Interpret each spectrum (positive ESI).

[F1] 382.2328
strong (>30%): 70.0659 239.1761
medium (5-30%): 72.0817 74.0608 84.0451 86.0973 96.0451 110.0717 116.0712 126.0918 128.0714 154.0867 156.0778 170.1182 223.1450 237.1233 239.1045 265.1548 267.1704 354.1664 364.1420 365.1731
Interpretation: Best ion formula, uncertain: C19H32N3O5+. Retention 7.1 min.
Fragment ions: 70.0659 = C4H8N+ | 72.0817 = C4H10N+ | 74.0608 = C3H8NO+ | 84.0451 = C4H6NO+ | 86.0973 = C5H12N+ | 96.0451 = C5H6NO+ | 110.0717 = C5H8N3+ | 116.0712 = C5H10NO2+ | 126.0918 = C7H12NO+ | 128.0714 = C6H10NO2+ | 154.0867 = C8H12NO2+ | 156.0778 = C6H10N3O2+ | 170.1182 = C9H16NO2+ | 223.1450 = C12H19N2O2+ loss of C7H13NO3 | 239.1045 = C11H15N2O4+ loss of C8H17NO | 239.1761 = C13H23N2O2+ loss of C6H9NO3

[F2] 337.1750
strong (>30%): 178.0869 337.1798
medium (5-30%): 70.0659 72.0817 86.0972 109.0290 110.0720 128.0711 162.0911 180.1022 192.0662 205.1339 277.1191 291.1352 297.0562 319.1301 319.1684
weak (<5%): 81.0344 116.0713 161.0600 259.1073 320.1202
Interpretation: Formula candidates: C17H25N2O5+ (score 0.78, explains 66%). If right, neutral C17H24N2O5, [M+H]+. Assuming C17H25N2O5+: fragment formulas: 291.1352 C15H19N2O4+, 277.1191 C14H17N2O4+, 205.1339 C12H17N2O+, 192.0662 C10H10NO3+, 180.1022 C10H14NO2+, 178.0869 C10H12NO2+, 162.0911 C10H12NO+, 161.0600 C10H9O2+, 128.0711 C6H10NO2+, 116.0713 C5H10NO2+, 109.0290 C6H5O2+, 86.0972 C5H12N+, 81.0344 C5H5O+, 72.0817 C4H10N+, 70.0659 C4H8N+. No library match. Retention 7.1 min.

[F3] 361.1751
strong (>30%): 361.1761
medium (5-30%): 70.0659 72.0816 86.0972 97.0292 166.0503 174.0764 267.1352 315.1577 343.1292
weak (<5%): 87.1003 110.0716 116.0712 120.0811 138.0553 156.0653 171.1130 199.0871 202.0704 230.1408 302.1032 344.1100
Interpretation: Best ion formula, uncertain: C19H25N2O5+. This ion alone may not settle the call. Retention 7.1 min.
Fragment ions: 70.0659 = C4H8N+ | 72.0816 = C4H10N+ | 86.0972 = C5H12N+ | 97.0292 = C5H5O2+ | 116.0712 = C5H10NO2+ | 120.0811 = C8H10N+ | 138.0553 = C7H8NO2+ | 156.0653 = C7H10NO3+ | 166.0503 = C8H8NO3+ loss of C11H17NO2 | 171.1130 = C8H15N2O2+ loss of C11H10O3 | 174.0764 = C7H12NO4+ loss of C12H13NO | 199.0871 = C12H11N2O+ loss of C7H14O4 | 267.1352 = C13H19N2O4+ loss of C6H6O | 302.1032 = C16H16NO5+ loss of C3H9N | 361.1761 = C19H25N2O5+ precursor

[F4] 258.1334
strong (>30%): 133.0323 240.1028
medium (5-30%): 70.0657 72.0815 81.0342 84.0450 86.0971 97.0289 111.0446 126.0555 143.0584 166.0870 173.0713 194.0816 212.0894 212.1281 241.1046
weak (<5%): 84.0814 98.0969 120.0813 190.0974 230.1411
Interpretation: Best ion formula, uncertain: C12H20NO5+. Retention 7.1 min.

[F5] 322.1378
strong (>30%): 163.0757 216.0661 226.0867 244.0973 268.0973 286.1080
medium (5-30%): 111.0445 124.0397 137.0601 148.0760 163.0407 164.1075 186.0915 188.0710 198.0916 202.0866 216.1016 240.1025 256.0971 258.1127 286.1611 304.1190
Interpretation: Probably not a sample metabolite as such: calcium adduct ion, CaC15H26N2OS+. Retention 7.2 min.

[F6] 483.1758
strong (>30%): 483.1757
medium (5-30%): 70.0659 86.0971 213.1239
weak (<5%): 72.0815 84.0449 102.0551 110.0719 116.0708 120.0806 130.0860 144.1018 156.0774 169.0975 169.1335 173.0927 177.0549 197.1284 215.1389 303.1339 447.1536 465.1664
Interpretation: Small ions: 173.0927 C7H13N2O3+, 169.0975 C8H13N2O2+, 156.0774 C6H10N3O2+, 116.0708 C5H10NO2+, 110.0719 C5H8N3+, 102.0551 C4H8NO2+, 86.0971 C5H12N+, 84.0449 C4H6NO+, 72.0815 C4H10N+, 70.0659 C4H8N+. Commonly read as 110.0719 (histidine immonium), 86.0971 (leucine or isoleucine immonium), 70.0659 (proline immonium), though other structures fit. No confident formula. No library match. Retention 7.2 min.

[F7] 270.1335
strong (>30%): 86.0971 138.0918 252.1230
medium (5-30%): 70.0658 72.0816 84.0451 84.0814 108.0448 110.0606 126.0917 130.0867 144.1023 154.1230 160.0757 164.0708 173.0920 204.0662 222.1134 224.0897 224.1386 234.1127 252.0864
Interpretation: Mass differences fit 2 H2O to 234.1127, C5H8O4 to 138.0918. Small ions: 154.1230 C9H16NO+, 144.1023 C7H14NO2+, 138.0918 C8H12NO+, 130.0867 C6H12NO2+, 126.0917 C7H12NO+, 110.0606 C6H8NO+, 108.0448 C6H6NO+, 86.0971 C5H12N+, 84.0814 C5H10N+, 84.0451 C4H6NO+, 72.0816 C4H10N+, 70.0658 C4H8N+. Commonly read as 86.0971 (leucine or isoleucine immonium), 70.0658 (proline immonium), though other structures fit. No confident formula. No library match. Retention 7.2 min.

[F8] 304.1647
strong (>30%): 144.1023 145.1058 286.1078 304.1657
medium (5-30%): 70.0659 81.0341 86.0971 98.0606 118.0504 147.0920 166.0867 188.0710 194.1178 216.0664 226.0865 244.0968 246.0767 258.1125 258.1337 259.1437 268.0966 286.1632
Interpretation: Likely formula C16H21N3O3 ([M+H]+, ion C16H22N3O3+). Retention 7.2 min.

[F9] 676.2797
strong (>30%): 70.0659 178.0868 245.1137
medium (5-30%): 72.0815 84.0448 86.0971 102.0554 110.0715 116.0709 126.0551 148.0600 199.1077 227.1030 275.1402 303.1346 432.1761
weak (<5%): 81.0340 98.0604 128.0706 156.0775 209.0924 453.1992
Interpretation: Small ions: 126.0551 C6H8NO2+, 116.0709 C5H10NO2+, 110.0715 C5H8N3+, 102.0554 C4H8NO2+, 86.0971 C5H12N+, 84.0448 C4H6NO+, 72.0815 C4H10N+, 70.0659 C4H8N+. Commonly read as 70.0659 (proline immonium), though other structures fit. No confident formula. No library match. Retention 7.3 min.

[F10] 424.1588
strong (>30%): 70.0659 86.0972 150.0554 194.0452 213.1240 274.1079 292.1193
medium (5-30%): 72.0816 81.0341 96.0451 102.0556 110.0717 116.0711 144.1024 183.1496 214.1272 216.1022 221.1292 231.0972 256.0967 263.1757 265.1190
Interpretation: Mass differences fit C5H8O4 to 292.1193. Small ions: 144.1024 C7H14NO2+, 116.0711 C5H10NO2+, 110.0717 C5H8N3+, 102.0556 C4H8NO2+, 96.0451 C5H6NO+, 86.0972 C5H12N+, 81.0341 C5H5O+, 72.0816 C4H10N+, 70.0659 C4H8N+. Commonly read as 86.0972 (leucine or isoleucine immonium), 70.0659 (proline immonium), though other structures fit. Formula candidates: C14H27N5O8P+ (score 0.11, explains 95%). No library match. Retention 7.3 min.

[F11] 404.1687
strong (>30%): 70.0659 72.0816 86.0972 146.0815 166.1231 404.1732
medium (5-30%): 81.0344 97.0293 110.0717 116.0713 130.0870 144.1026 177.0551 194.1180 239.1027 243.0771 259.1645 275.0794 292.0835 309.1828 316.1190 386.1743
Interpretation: Small ions: 166.1231 C10H16NO+, 146.0815 C6H12NO3+, 144.1026 C7H14NO2+, 130.0870 C6H12NO2+, 116.0713 C5H10NO2+, 110.0717 C5H8N3+, 97.0293 C5H5O2+, 86.0972 C5H12N+, 72.0816 C4H10N+, 70.0659 C4H8N+. Commonly read as 110.0717 (histidine immonium), 86.0972 (leucine or isoleucine immonium), 70.0659 (proline immonium), though other structures fit. No confident formula. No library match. Retention 7.3 min.

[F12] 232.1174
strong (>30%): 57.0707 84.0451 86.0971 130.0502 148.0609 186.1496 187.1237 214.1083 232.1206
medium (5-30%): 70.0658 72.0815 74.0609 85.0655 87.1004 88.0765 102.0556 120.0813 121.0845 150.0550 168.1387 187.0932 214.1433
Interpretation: Mass differences fit H2O to 214.1083, C6H10O5 to 70.0658. Small ions: 148.0609 C5H10NO4+, 130.0502 C5H8NO3+, 120.0813 C8H10N+, 102.0556 C4H8NO2+, 88.0765 C4H10NO+, 86.0971 C5H12N+, 85.0655 C5H9O+, 84.0451 C4H6NO+, 74.0609 C3H8NO+, 72.0815 C4H10N+, 70.0658 C4H8N+. Commonly read as 120.0813 (phenylalanine immonium), 86.0971 (leucine or isoleucine immonium), 84.0451 (glutamate or glutamine fragment), though other structures fit. No confident formula. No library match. Retention 7.3 min.

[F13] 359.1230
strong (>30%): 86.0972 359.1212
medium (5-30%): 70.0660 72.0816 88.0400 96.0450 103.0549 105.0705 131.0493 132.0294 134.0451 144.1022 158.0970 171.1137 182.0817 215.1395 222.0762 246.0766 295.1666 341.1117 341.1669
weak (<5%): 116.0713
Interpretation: Formula candidates: C18H19N2O6+ (score 0.83, explains 80%). If right, neutral C18H18N2O6, [M+H]+. Assuming C18H19N2O6+: fragment formulas: 246.0766 C13H12NO4+, 222.0762 C11H12NO4+, 182.0817 C9H12NO3+, 158.0970 C11H12N+, 134.0451 C4H8NO4+, 132.0294 C4H6NO4+, 131.0493 C9H7O+, 116.0713 C5H10NO2+, 105.0705 C8H9+, 103.0549 C8H7+, 96.0450 C5H6NO+, 88.0400 C3H6NO2+, 86.0972 C5H12N+, 72.0816 C4H10N+, 70.0660 C4H8N+. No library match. Retention 7.3 min.

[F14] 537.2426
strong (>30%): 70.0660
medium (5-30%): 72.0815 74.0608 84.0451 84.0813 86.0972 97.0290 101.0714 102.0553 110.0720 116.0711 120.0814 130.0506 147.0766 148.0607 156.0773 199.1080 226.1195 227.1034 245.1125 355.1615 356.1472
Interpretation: Small ions: 156.0773 C6H10N3O2+, 147.0766 C5H11N2O3+, 130.0506 C5H8NO3+, 120.0814 C8H10N+, 116.0711 C5H10NO2+, 110.0720 C5H8N3+, 102.0553 C4H8NO2+, 101.0714 C4H9N2O+, 97.0290 C5H5O2+, 86.0972 C5H12N+, 84.0813 C5H10N+, 84.0451 C4H6NO+, 74.0608 C3H8NO+, 72.0815 C4H10N+, 70.0660 C4H8N+. Commonly read as 86.0972 (leucine or isoleucine immonium), 70.0660 (proline immonium), though other structures fit. No confident formula. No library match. Retention 7.3 min.

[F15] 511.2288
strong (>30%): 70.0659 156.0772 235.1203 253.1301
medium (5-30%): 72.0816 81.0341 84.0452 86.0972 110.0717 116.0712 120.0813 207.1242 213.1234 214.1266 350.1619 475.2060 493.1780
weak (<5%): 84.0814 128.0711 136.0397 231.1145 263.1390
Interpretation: Small ions: 156.0772 C6H10N3O2+, 120.0813 C8H10N+, 116.0712 C5H10NO2+, 110.0717 C5H8N3+, 86.0972 C5H12N+, 84.0452 C4H6NO+, 81.0341 C5H5O+, 72.0816 C4H10N+, 70.0659 C4H8N+. Commonly read as 110.0717 (histidine immonium), 86.0972 (leucine or isoleucine immonium), 70.0659 (proline immonium), though other structures fit. No confident formula. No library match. Retention 7.3 min.

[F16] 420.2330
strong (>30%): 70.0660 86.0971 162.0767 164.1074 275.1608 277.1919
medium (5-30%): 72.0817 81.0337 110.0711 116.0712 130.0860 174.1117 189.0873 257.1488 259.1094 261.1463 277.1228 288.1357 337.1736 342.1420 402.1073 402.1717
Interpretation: Best ion formula, uncertain: C18H34N3O8+. This ion alone may not settle the call. Retention 7.3 min.
Fragment ions: 70.0660 = C4H8N+ | 72.0817 = C4H10N+ | 81.0337 = C5H5O+ | 86.0971 = C5H12N+ | 110.0711 = C5H8N3+ | 116.0712 = C5H10NO2+ | 130.0860 = C6H12NO2+ | 162.0767 = C6H12NO4+ | 164.1074 = C10H14NO+ | 189.0873 = C7H13N2O4+ | 261.1463 = C11H21N2O5+ loss of C7H13NO3 | 275.1608 = C12H23N2O5+ loss of C6H11NO3 | 277.1919 = C16H25N2O2+ loss of C2H9NO6 | 288.1357 = C15H18N3O3+ loss of C3H16O5

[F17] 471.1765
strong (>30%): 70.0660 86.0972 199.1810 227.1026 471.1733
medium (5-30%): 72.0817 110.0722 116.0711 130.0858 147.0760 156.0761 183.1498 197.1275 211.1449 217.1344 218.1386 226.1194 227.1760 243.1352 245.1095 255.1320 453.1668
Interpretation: Small ions: 116.0711 C5H10NO2+, 110.0722 C5H8N3+, 86.0972 C5H12N+, 70.0660 C4H8N+. Commonly read as 86.0972 (leucine or isoleucine immonium), 70.0660 (proline immonium), though other structures fit. No confident formula. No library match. Retention 7.3 min.

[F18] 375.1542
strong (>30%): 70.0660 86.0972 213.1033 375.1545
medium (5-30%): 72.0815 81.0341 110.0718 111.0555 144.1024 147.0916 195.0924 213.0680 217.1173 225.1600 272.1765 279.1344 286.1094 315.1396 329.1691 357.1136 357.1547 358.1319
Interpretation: Mass differences fit C6H10O5 to 213.1033, C6H12O6 to 195.0924. Small ions: 144.1024 C7H14NO2+, 111.0555 C5H7N2O+, 110.0718 C5H8N3+, 86.0972 C5H12N+, 81.0341 C5H5O+, 72.0815 C4H10N+, 70.0660 C4H8N+. Commonly read as 110.0718 (histidine immonium), 86.0972 (leucine or isoleucine immonium), 70.0660 (proline immonium), though other structures fit. No confident formula. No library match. Retention 7.3 min.

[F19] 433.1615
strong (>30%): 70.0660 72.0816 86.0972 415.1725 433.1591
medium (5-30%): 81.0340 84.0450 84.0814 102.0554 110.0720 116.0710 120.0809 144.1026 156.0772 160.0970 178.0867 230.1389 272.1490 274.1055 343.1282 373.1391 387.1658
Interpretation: Small ions: 156.0772 C6H10N3O2+, 144.1026 C7H14NO2+, 120.0809 C8H10N+, 116.0710 C5H10NO2+, 110.0720 C5H8N3+, 102.0554 C4H8NO2+, 86.0972 C5H12N+, 84.0814 C5H10N+, 84.0450 C4H6NO+, 81.0340 C5H5O+, 72.0816 C4H10N+, 70.0660 C4H8N+. Commonly read as 110.0720 (histidine immonium), 86.0972 (leucine or isoleucine immonium), 70.0660 (proline immonium), though other structures fit. No confident formula. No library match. Retention 7.3 min.

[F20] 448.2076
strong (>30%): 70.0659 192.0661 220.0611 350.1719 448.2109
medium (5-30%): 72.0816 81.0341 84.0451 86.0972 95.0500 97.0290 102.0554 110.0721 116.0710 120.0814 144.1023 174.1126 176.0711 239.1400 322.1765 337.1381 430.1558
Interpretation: Best ion formula, uncertain: C22H30N3O7+. Retention 7.3 min.
Fragment ions: 70.0659 = C4H8N+ | 72.0816 = C4H10N+ | 81.0341 = C5H5O+ | 84.0451 = C4H6NO+ | 86.0972 = C5H12N+ | 95.0500 = C6H7O+ | 97.0290 = C5H5O2+ | 102.0554 = C4H8NO2+ | 110.0721 = C5H8N3+ | 116.0710 = C5H10NO2+ | 120.0814 = C8H10N+ | 144.1023 = C7H14NO2+ | 174.1126 = C8H16NO3+ | 176.0711 = C10H10NO2+ | 192.0661 = C10H10NO3+ | 220.0611 = C11H10NO4+ | 239.1400 = C12H19N2O3+ | 322.1765 = C16H24N3O4+ loss of C6H6O3 | 350.1719 = C17H24N3O5+ loss of C5H6O2 | 448.2109 = C22H30N3O7+ precursor

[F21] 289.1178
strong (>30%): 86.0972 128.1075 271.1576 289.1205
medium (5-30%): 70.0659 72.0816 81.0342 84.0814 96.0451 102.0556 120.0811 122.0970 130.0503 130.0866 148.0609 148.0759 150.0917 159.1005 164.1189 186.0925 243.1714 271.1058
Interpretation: Best ion formula, uncertain: C15H17N2O4+. Retention 7.3 min.
Chance of each structure for C15H16N2O4 [M+H]+: Apaziquone, Cn1c(C=CCO)c(CO)c2c1C(=O)C=C(N1CC1)C2=O, p=0.28 | not listed, p=0.72
Fragment ions: 70.0659 = C4H8N+ | 72.0816 = C4H10N+ | 81.0342 = C5H5O+ | 84.0814 = C5H10N+ | 86.0972 = C5H12N+ | 96.0451 = C5H6NO+ loss of C10H11NO3 | 102.0556 = C4H8NO2+ loss of C11H9NO2 | 120.0811 = C8H10N+ loss of C7H7NO4 | 122.0970 = C8H12N+ loss of C7H5NO4 | 130.0503 = C5H8NO3+ loss of C10H9NO | 130.0866 = C6H12NO2+ loss of C9H5NO2 | 148.0609 = C5H10NO4+ loss of C10H7N | 148.0759 = C9H10NO+ loss of C6H7NO3 | 150.0917 = C9H12NO+ loss of C6H5NO3 | 186.0925 = C12H12NO+ loss of C3H5NO3 | 289.1205 = C15H17N2O4+ precursor

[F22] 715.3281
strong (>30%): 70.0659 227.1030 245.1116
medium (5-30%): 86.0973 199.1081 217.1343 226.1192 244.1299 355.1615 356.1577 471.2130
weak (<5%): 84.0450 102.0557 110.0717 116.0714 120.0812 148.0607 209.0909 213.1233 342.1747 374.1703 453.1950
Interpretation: Small ions: 86.0973 C5H12N+, 70.0659 C4H8N+. Commonly read as 70.0659 (proline immonium), though other structures fit. No confident formula. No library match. Retention 7.3 min.

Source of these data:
Source given for the study: cereal vinegar sediment (food)
MS platform: Q Exactive HF-X
Sample: extract: 80% methanol; method: positive mode, HSS T3, Q Exactive HF-X; material: cereal vinegar sediment
Dataset: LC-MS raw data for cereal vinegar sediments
